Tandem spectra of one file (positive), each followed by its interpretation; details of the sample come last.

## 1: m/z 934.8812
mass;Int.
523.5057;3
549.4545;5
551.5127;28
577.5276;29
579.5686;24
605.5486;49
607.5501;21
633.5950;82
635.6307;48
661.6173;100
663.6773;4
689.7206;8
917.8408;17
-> The ion is C59H116NO6+. Retention time: 29.5 min.

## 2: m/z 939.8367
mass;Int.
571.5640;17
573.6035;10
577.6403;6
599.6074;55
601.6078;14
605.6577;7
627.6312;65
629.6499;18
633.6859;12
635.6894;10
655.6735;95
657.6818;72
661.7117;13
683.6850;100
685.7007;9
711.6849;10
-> Best ion formula, uncertain: C61H111O6+. A better scan would help confirm this. Retention time: 29.6 min.

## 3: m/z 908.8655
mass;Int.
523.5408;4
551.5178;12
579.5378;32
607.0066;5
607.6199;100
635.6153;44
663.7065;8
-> Best ion formula, uncertain: C57H114NO6+. A better scan would help confirm this. Retention time: 29.6 min.

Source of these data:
Sample origin: Homo sapiens
Mass spectrometer: LTQ Orbitrap Velos
Time: 48 h
Strain: HEK293T
Material: cells
Treatment: viral protein N plasmid
Study: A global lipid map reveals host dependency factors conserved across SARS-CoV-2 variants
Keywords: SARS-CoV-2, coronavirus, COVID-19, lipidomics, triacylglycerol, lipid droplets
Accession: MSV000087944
